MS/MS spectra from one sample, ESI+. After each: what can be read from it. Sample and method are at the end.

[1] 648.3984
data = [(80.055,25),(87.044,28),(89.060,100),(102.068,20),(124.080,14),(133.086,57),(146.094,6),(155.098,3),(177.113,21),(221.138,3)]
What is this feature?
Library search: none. No formula scored well. By mass alone: 89.060 C4H9O2+, 87.044 C4H7O2+. RT 7.0 min.

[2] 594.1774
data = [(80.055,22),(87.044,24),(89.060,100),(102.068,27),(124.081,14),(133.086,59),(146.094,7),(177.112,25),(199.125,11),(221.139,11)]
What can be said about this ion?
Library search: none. No formula scored well. By mass alone: 89.060 C4H9O2+, 87.044 C4H7O2+. RT 7.0 min.

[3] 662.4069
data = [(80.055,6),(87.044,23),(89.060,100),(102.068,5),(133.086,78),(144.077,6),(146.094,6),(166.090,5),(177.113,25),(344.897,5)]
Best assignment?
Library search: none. No formula scored well. By mass alone: 89.060 C4H9O2+, 87.044 C4H7O2+. RT 7.0 min.

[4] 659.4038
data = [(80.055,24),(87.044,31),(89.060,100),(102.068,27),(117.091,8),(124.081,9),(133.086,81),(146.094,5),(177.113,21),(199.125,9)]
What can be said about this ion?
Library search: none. No formula scored well. By mass alone: 89.060 C4H9O2+, 87.044 C4H7O2+. RT 7.0 min.

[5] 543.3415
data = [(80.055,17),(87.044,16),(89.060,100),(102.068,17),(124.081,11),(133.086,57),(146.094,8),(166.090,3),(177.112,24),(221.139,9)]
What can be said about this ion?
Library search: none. No formula scored well. By mass alone: 89.060 C4H9O2+, 87.044 C4H7O2+. RT 7.1 min.

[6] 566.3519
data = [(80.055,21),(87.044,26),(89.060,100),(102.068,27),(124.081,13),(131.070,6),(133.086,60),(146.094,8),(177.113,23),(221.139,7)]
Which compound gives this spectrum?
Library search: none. No formula scored well. By mass alone: 89.060 C4H9O2+, 87.044 C4H7O2+. RT 7.1 min.

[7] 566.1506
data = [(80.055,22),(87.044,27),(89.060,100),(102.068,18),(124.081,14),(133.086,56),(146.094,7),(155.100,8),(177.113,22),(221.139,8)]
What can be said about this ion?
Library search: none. No formula scored well. By mass alone: 89.060 C4H9O2+, 87.044 C4H7O2+. RT 7.1 min.

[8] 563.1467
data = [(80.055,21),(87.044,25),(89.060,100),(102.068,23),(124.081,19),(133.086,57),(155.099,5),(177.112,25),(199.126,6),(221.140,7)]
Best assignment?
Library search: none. No formula scored well. By mass alone: 89.060 C4H9O2+, 87.044 C4H7O2+. RT 7.1 min.

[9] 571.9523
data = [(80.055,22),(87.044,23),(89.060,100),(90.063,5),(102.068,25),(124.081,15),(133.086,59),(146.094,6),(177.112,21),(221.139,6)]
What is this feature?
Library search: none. No formula scored well. By mass alone: 89.060 C4H9O2+, 87.044 C4H7O2+. RT 7.1 min.

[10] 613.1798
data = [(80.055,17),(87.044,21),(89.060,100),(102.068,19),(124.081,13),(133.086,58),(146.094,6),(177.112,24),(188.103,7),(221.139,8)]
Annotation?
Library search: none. No formula scored well. By mass alone: 89.060 C4H9O2+, 87.044 C4H7O2+. RT 7.2 min.

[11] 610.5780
data = [(80.055,21),(87.044,27,"C4H7O2+"),(89.060,100),(102.068,19),(113.060,4,"C6H9O2+"),(124.081,13),(133.086,60),(146.094,7),(177.112,21),(221.139,8)]
Which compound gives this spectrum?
Ion formula probably C38H76NO4+. RT 7.2 min.

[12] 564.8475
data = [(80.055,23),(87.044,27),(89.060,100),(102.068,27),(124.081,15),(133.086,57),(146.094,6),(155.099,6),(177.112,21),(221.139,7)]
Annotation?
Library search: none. No formula scored well. By mass alone: 89.060 C4H9O2+, 87.044 C4H7O2+. RT 7.3 min.

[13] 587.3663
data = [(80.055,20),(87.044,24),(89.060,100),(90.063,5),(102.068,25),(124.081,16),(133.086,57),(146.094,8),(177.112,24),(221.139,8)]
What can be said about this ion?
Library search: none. No formula scored well. By mass alone: 89.060 C4H9O2+, 87.044 C4H7O2+. RT 7.4 min.

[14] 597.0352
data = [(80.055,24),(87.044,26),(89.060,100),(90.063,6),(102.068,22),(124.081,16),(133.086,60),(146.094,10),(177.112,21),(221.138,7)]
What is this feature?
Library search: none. No formula scored well. By mass alone: 89.060 C4H9O2+, 87.044 C4H7O2+. RT 7.4 min.

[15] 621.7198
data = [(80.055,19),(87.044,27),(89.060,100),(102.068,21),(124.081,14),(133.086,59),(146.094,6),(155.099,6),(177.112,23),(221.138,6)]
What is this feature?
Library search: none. No formula scored well. By mass alone: 89.060 C4H9O2+, 87.044 C4H7O2+. RT 7.4 min.

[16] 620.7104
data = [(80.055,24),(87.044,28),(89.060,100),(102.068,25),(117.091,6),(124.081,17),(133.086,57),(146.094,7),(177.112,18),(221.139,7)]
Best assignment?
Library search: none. No formula scored well. By mass alone: 89.060 C4H9O2+, 87.044 C4H7O2+. RT 7.4 min.

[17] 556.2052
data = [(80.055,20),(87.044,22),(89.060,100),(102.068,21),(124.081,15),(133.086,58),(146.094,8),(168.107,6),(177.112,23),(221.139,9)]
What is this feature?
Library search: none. No formula scored well. By mass alone: 89.060 C4H9O2+, 87.044 C4H7O2+. RT 7.5 min.

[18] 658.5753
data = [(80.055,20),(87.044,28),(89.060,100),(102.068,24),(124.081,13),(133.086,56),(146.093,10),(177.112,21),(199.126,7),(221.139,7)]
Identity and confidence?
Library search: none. No formula scored well. By mass alone: 89.060 C4H9O2+, 87.044 C4H7O2+. RT 7.5 min.

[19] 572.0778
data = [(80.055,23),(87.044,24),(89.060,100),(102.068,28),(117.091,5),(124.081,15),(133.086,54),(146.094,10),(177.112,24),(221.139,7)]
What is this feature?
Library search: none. No formula scored well. By mass alone: 89.060 C4H9O2+, 87.044 C4H7O2+. RT 7.5 min.

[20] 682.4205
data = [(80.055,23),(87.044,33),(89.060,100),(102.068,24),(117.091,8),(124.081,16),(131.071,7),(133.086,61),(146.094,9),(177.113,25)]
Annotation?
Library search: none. No formula scored well. By mass alone: 89.060 C4H9O2+, 87.044 C4H7O2+. RT 7.5 min.

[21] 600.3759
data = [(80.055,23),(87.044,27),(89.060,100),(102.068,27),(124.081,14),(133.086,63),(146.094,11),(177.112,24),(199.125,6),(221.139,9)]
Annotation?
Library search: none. No formula scored well. By mass alone: 89.060 C4H9O2+, 87.044 C4H7O2+. RT 7.5 min.

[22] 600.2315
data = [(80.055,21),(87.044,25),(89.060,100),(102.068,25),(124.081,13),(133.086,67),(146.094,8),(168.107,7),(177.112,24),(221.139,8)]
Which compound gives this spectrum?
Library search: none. No formula scored well. By mass alone: 89.060 C4H9O2+, 87.044 C4H7O2+. RT 7.5 min.

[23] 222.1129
data = [(91.054,12,"C7H7+"),(118.041,2),(119.049,42,"C8H7O+"),(135.044,11,"C8H7O2+ loss of C4H9NO"),(145.066,1),(155.877,1),(163.039,18,"C9H7O3+ loss of C3H9N"),(163.075,6,"C10H11O2+ loss of C2H5NO"),(178.123,37,"C11H16NO+ loss of CO2"),(222.113,100,"precursor")]
Identity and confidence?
C12H16NO3+; most likely C12H15NO3 as [M+H]+. No structure assigned. RT 8.5 min.

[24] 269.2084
data = [(81.070,7,"C6H9+"),(95.085,20,"C7H11+"),(107.085,7,"C8H11+"),(109.101,13,"C8H13+"),(121.101,31,"C9H13+"),(123.117,13,"C9H15+"),(135.117,11,"C10H15+"),(239.871,7),(261.076,7),(269.209,100,"precursor")]
Which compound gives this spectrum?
C14H30NaO3+; most likely C14H30O3 as [M+Na]+. No structure assigned. This ion alone may not settle the call. RT 10.4 min.

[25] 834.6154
data = [(85.101,25,"C6H13+"),(87.044,16,"C4H7O2+"),(89.060,100,"C4H9O2+"),(113.133,3),(117.091,11,"C6H13O2+"),(133.086,63),(177.113,18,"C8H17O4+"),(447.347,4,"C28H47O4+"),(685.849,3),(834.617,4,"precursor")]
What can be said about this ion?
[M+NH4]+ of C41H84O15; a weak lead is CCCCCCCCCCCCCOCCOCCOCCOCCOCCOCCOCCOCCOCCOCCOCCOCCOCCOCCO or something close to it. RT 10.7 min.
Structure candidates for C41H84O15 [M+NH4]+, most likely first: 37% CCCCCCCCCCCCCOCCOCCOCCOCCOCCOCCOCCOCCOCCOCCOCCOCCOCCOCCO; 5% CC(C)CCCCCCCCCCOCCOCCOCCOCCOCCOCCOCCOCCOCCOCCOCCOCCOCCOCCO; 58% not listed

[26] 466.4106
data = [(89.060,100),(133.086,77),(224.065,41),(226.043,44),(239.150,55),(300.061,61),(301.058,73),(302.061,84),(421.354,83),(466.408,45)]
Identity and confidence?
[M+NH4]+ of C25H52O6; a weak lead is CCCCCCCCCCCCCCCOCCOCCOCCOCCOCCO or something close to it. RT 10.9 min.

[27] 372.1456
data = [(116.071,5),(166.986,2),(191.144,3,"C13H19O+"),(260.020,19,"C13H10NOS2+"),(316.083,47,"C17H18NOS2+ loss of C4H8"),(372.146,100,"precursor")]
What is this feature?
C21H26NOS2+; most likely C21H25NOS2 as [M+H]+. No structure assigned. RT 11.2 min.
Structure candidates for C21H25NOS2 [M+H]+, most likely first: 19% CC(C)(C)c1cc(Sc2nc3ccccc3s2)cc(C(C)(C)C)c1O (in silico); 4% CC(C)(C)c1cc(Sc2nc3ccccc3s2)c(O)c(C(C)(C)C)c1 (in silico); 77% not listed

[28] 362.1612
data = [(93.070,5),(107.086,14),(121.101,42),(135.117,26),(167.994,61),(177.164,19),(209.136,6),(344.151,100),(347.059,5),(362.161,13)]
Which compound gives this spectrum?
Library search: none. Ranked ion formulas (unconfirmed): C16H28NO6S+ (score 0.34, explains 88%). Precursor loses H2O to 344.151. By mass alone: 135.117 C10H15+, 121.101 C9H13+, 107.086 C8H11+, 93.070 C7H9+. RT 11.4 min.

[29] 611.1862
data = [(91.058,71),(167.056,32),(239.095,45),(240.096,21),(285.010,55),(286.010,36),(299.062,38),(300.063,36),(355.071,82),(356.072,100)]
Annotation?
Likely siloxane background ion. RT 11.5 min.

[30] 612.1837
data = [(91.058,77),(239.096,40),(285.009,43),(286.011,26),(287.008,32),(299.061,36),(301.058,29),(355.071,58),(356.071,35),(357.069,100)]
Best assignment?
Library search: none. No formula scored well. RT 11.5 min.

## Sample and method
Acquired on: Q-Exactive
Method: Q-Exactive LC-MS/MS
Run type: blank
Study: DOM Scripps Pier - 02162016
